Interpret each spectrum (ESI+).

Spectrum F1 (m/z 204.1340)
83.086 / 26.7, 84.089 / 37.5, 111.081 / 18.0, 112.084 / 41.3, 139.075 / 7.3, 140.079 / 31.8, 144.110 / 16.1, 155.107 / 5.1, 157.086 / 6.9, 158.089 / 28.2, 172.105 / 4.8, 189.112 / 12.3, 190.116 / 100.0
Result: Small ions: 157.086 C8H13O3+, 111.081 C7H11O+, 83.086 C6H11+. Formula: undetermined. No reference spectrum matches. RT 1018 s.

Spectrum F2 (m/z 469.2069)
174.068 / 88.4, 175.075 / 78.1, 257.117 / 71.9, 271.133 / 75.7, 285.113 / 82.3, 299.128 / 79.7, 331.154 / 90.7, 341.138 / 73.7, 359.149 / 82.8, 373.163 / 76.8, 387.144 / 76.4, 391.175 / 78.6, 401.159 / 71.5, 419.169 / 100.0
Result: Tentative composition C23H33O10+. Estimated probability 0.81. RT 1016 s.
Fragment ions: m/z 174.068 C11H10O2+• | m/z 175.075 C11H11O2+ | m/z 257.117 C16H17O3+ | m/z 271.133 C17H19O3+ | m/z 331.154 C19H23O5+ | m/z 359.149 C20H23O6+ | m/z 387.144 C21H23O7+ | m/z 391.175 C21H27O7+ | m/z 401.159 C22H25O7+

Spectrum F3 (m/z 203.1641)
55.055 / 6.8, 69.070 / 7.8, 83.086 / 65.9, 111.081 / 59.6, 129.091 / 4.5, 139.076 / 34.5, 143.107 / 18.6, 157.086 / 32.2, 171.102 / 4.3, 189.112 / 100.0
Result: C11H23O3+; most likely C11H22O3 as [M+H]+. No structure assigned. Some main peaks are unassigned, so the spectrum may be mixed. RT 1018 s.

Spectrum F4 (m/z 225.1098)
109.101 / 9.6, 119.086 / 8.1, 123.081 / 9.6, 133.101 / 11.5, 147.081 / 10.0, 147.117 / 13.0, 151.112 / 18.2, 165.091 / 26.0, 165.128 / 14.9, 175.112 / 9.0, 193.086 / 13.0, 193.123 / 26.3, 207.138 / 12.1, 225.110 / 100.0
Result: C10H18NaO4+; most likely C10H18O4 as [M+Na]+. No structure assigned. Estimated probability 0.73. RT 1017 s.
Fragment ions: m/z 109.101 C8H13+ | m/z 119.086 C9H11+ | m/z 123.081 C8H11O+ | m/z 133.101 C10H13+ | m/z 147.081 C10H11O+ | m/z 151.112 C10H15O+ | m/z 165.091 C10H13O2+ | m/z 225.110 C10H18NaO4+ (precursor)

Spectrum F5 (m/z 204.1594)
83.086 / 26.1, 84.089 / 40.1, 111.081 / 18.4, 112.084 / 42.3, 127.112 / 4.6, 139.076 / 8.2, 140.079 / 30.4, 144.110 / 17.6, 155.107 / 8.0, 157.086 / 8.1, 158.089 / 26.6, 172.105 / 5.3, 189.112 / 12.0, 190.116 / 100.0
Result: C10H22NO3+; most likely C10H18O3 as [M+NH4]+. No structure assigned. Some main peaks are unassigned, so the spectrum may be mixed. RT 1020 s.

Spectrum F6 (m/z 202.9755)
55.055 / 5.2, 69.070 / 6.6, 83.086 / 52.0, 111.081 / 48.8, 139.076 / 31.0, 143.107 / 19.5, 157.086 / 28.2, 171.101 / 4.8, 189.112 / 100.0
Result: Formula: undetermined. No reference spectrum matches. RT 1020 s.

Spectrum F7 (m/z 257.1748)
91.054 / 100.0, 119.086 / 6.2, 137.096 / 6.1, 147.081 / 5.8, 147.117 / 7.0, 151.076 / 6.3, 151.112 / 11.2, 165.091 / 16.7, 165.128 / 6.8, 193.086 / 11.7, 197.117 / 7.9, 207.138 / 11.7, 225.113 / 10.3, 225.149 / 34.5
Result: C14H25O4+; most likely C14H24O4 as [M+H]+. No structure assigned. Estimated probability 0.86. RT 1018 s.
Fragment ions: m/z 91.054 C7H7+ | m/z 119.086 C9H11+ | m/z 137.096 C9H13O+ | m/z 147.117 C11H15+ | m/z 151.112 C10H15O+ | m/z 165.128 C11H17O+ | m/z 197.117 C11H17O3+ | m/z 207.138 C13H19O2+ | m/z 225.149 C13H21O3+

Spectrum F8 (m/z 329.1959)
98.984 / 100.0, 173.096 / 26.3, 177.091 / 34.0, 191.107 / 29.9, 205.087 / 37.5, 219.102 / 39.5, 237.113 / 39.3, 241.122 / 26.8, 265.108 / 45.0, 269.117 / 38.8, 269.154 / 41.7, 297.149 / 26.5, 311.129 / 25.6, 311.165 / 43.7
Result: Formula: undetermined. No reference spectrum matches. RT 1017 s.

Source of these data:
Source given for the study: environmental samples
Preparation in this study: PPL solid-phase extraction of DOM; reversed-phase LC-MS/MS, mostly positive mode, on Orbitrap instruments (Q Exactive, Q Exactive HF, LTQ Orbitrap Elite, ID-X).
Method: laboratory 24
Extract: PPL solid-phase extraction
Material: algae extract 45% in marine DOM
Dataset: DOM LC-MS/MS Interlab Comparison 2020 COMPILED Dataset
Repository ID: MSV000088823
